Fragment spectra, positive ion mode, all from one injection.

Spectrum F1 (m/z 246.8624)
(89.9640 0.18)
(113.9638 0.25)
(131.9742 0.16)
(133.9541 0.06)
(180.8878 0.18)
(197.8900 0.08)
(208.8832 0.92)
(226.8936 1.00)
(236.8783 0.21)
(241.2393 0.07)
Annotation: Likely inorganic or metal-containing ion. Eluted at 0.2 min.

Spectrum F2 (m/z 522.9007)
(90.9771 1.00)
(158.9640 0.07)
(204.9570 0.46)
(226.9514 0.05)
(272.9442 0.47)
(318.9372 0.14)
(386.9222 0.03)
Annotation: Likely inorganic or metal-containing ion. Eluted at 0.7 min.

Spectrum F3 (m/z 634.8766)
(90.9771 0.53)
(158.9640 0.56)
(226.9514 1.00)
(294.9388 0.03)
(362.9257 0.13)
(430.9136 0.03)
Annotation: Likely inorganic or metal-containing ion. Eluted at 0.7 min.

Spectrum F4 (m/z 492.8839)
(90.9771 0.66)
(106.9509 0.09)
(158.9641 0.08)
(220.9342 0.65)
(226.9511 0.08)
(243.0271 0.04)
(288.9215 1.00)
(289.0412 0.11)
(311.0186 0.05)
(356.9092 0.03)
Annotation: Likely inorganic or metal-containing ion. Eluted at 0.8 min.

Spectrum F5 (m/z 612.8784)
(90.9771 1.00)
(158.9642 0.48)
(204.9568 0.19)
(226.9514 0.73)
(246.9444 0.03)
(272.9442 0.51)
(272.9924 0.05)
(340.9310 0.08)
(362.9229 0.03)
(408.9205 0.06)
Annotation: Likely inorganic or metal-containing ion. Eluted at 0.8 min.

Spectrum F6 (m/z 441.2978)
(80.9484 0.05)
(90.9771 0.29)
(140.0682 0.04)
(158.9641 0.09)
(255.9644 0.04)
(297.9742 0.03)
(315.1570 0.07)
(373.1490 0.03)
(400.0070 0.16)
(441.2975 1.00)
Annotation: Composition C26H42NaO4+; not identified further. Another ion of the same compound would help confirm this. Eluted at 0.8 min.

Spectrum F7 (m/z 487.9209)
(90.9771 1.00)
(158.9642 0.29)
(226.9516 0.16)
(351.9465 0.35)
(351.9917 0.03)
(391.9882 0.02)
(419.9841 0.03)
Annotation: Likely inorganic or metal-containing ion. Eluted at 0.8 min.

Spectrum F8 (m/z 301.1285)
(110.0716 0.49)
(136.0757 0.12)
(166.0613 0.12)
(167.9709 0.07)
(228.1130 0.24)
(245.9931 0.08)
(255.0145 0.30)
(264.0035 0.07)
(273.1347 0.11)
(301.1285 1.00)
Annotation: Tentative composition C15H17N4O3+. A better scan would help confirm this. Eluted at 0.8 min.
Chance of each structure for C15H18N4O4 [M+H-H2O]+: 17% YH dipeptide, NC(Cc1ccc(O)cc1)C(=O)NC(Cc1cnc[nH]1)C(=O)O; 4% histidyltyrosine, NC(Cc1cnc[nH]1)C(=O)NC(Cc1ccc(O)cc1)C(=O)O; 79% other
Annotated peaks: 301.1285: precursor; 273.1347: C14H17N4O2+ (CO lost); 228.1130: C13H14N3O+ (C2H3NO2 lost); 166.0613: C7H8N3O2+; 136.0757: C8H10NO+; 110.0716: C5H8N3+

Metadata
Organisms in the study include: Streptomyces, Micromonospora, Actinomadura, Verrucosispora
MS platform: Q Exactive
Preparation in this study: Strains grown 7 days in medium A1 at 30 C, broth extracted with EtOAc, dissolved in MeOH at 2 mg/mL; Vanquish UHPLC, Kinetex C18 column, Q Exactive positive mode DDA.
Medium: medium A1
Strain: PTE-061
Material: bacterial culture crude extract
Method: Q Exactive, C18, positive mode
Time: 7 days
Extract: ethyl acetate
Project: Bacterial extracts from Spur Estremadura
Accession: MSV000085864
